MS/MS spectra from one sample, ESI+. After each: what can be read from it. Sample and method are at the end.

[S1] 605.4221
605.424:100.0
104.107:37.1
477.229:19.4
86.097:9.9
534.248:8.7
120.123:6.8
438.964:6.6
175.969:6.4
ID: Best ion formula, uncertain: C35H58N4NaOS+. This scan alone may not settle the call. Observed at 415 s.

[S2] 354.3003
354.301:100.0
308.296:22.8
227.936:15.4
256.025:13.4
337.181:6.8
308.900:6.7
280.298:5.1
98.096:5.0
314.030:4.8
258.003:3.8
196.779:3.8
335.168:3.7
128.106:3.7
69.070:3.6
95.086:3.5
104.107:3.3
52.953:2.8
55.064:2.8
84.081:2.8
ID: The ion is C21H40NO3+. This scan alone may not settle the call. Observed at 415 s.

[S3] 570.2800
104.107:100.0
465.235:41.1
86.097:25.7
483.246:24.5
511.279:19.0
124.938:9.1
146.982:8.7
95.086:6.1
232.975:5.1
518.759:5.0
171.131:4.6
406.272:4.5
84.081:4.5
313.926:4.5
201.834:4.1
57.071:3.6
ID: Formula candidates: C26H46NNaO9P+, score 0.78. The first would be C26H46NO9P as [M+Na]+. Assuming C26H46NNaO9P+: assigned ions: 511.279 C25H45NaO7P+, 146.982 C2H5NaO4P+, 104.107 C5H14NO+, 95.086 C7H11+, 86.097 C5H12N+, 84.081 C5H10N+. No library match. Observed at 416 s.

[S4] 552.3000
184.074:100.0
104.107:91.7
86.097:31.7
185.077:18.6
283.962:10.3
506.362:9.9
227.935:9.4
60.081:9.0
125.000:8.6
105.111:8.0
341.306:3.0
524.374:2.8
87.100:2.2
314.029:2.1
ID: By mass alone: 104.107 C5H14NO+, 86.097 C5H12N+, 60.081 C3H10N+. No confident formula. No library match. Observed at 416 s.

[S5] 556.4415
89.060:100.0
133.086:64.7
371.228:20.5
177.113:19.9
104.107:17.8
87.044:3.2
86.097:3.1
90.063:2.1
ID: [M+NH4]+ of C28H58O9; probably Octaethylene glycol monododecyl ether, CCCCCCCCCCCCOCCOCCOCCOCCOCCOCCOCCOCCO or a near isomer. Likely class: Organooxygen compounds. Confidence 0.74. Observed at 417 s.
Assigned peaks: 371.228 C16H35O9+ | 177.113 C8H17O4+ | 133.086 C6H13O3+ | 89.060 C4H9O2+
Chance of each structure for C28H58O9 [M+NH4]+: 0.74 Octaethylene glycol monododecyl ether, CCCCCCCCCCCCOCCOCCOCCOCCOCCOCCOCCOCCO | 0.26 something else

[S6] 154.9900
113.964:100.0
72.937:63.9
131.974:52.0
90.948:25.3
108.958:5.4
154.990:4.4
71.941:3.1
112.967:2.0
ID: Likely inorganic or metal-containing ion. Confidence 0.80. Observed at 417 s.

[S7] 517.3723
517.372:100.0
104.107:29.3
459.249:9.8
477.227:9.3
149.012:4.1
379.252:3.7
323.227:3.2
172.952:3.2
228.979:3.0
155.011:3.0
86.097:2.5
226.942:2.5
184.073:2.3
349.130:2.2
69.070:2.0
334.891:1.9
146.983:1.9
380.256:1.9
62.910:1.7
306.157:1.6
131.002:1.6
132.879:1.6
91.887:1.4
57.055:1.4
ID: The ion is C26H54NaO8+. Another ion of the same compound would help confirm this. Observed at 417 s.

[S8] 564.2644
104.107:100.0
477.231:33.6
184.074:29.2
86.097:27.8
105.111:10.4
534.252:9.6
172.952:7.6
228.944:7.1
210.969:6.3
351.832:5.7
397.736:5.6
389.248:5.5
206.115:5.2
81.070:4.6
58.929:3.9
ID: By mass alone: 104.107 C5H14NO+, 86.097 C5H12N+. No confident formula. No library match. Observed at 418 s.

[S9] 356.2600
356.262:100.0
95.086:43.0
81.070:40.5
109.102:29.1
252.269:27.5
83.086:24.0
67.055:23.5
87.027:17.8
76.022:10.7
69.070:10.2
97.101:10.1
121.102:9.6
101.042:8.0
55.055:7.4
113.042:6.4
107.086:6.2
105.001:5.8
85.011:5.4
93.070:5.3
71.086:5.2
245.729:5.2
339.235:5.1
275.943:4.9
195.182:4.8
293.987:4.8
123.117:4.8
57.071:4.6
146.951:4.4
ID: Best ion formula, uncertain: C20H38NO2S+. Confidence 0.67. Observed at 419 s.
Assigned peaks: 356.262 C20H38NO2S+ (precursor) | 339.235 C20H35O2S+ | 252.269 C17H34N+ | 123.117 C9H15+ | 121.102 C9H13+ | 113.042 C6H9S+ | 109.102 C8H13+ | 107.086 C8H11+ | 105.001 C3H5O2S+ | 101.042 C5H9S+ | 97.101 C7H13+ | 95.086 C7H11+ | 93.070 C7H9+ | 87.027 C4H7S+ | 85.011 C4H5S+ | 83.086 C6H11+ | 81.070 C6H9+ | 76.022 C2H6NS+ | 71.086 C5H11+ | 69.070 C5H9+ | 67.055 C5H7+ | 57.071 C4H9+ | 55.055 C4H7+
Chance of each structure for C20H37NO2S [M+H]+: 0.20 CCCCCCCCC=CCCCCCCC1NC(C(=O)O)CS1 (in silico) | 0.80 something else

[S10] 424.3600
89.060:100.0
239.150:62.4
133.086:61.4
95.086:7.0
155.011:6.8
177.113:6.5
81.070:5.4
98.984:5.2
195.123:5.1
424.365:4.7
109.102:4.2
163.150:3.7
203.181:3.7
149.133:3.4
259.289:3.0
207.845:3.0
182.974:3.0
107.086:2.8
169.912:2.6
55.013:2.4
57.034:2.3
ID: By mass alone: 133.086 C6H13O3+, 95.086 C7H11+, 89.060 C4H9O2+, 81.070 C6H9+. No confident formula. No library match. Observed at 419 s.

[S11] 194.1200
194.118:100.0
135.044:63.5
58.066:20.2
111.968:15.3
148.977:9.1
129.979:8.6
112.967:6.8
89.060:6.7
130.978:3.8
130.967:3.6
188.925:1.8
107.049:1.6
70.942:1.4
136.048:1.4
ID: By mass alone: 89.060 C4H9O2+, 58.066 C3H8N+. No confident formula. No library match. Observed at 419 s.

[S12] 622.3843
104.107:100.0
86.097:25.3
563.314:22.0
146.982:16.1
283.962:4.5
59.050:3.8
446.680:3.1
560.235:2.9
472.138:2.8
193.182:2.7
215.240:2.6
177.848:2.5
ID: Tentatively the lipid LPC 24:4 (C32H58NO7P, [M+Na]+). Confidence 0.67. Observed at 420 s.
Assigned peaks: 563.314 C29H49NaO7P+ | 146.982 C2H5NaO4P+ | 104.107 C5H14NO+ | 86.097 C5H12N+

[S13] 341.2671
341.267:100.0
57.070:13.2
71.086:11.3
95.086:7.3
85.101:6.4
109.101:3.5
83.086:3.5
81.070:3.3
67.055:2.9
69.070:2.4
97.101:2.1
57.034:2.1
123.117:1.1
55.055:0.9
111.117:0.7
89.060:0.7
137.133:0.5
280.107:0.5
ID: By mass alone: 123.117 C9H15+, 111.117 C8H15+, 109.101 C8H13+, 97.101 C7H13+, 95.086 C7H11+, 85.101 C6H13+, 83.086 C6H11+, 81.070 C6H9+, 71.086 C5H11+, 69.070 C5H9+, 67.055 C5H7+, 57.070 C4H9+, 57.034 C3H5O+, 55.055 C4H7+. No confident formula. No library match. Observed at 420 s.

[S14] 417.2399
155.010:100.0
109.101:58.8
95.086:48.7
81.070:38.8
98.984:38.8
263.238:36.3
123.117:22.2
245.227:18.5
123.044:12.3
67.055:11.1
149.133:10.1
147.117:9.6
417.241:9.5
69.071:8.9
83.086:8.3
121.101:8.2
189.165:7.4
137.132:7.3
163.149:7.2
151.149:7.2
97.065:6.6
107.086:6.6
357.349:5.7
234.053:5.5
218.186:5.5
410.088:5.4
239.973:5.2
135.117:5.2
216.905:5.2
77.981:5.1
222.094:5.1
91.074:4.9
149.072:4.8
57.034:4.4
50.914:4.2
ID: Best ion formula, uncertain: C21H38O6P+. Confidence 0.64. Observed at 421 s.
Assigned peaks: 417.241 C21H38O6P+ (precursor) | 263.238 C18H31O+ | 245.227 C18H29+ | 189.165 C14H21+ | 163.149 C12H19+ | 155.010 C3H8O5P+ | 151.149 C11H19+ | 149.133 C11H17+ | 147.117 C11H15+ | 137.132 C10H17+ | 135.117 C10H15+ | 123.117 C9H15+ | 123.044 C7H7O2+ | 121.101 C9H13+ | 109.101 C8H13+ | 107.086 C8H11+ | 98.984 H4O4P+ | 97.065 C6H9O+ | 95.086 C7H11+ | 83.086 C6H11+ | 81.070 C6H9+ | 69.071 C5H9+ | 67.055 C5H7+ | 57.034 C3H5O+
Chance of each structure for C21H37O6P [M+H]+: 0.43 CPA(18:2(9Z,12Z)/0:0), CCCCCC=CCC=CCCCCCCCC(=O)OCC1COP(=O)(O)O1 | 0.57 something else

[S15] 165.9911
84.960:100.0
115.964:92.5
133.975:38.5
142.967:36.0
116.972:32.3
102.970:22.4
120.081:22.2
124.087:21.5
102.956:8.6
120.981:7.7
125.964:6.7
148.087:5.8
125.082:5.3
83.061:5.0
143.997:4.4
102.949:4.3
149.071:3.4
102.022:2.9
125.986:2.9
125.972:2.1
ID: Likely inorganic or metal-containing ion. Confidence 0.80. Observed at 422 s.

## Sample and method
Species: Mus musculus
Mass spectrometer: Q Exactive
Study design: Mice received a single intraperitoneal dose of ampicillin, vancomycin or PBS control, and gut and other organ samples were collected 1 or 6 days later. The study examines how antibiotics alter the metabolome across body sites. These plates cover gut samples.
This injection: material: caecum; method: reverse phase C18, positive ESI, Q Exactive; extract: methanol-water (1:1)
Data set: ABX 3D Mouse Plates 1-16
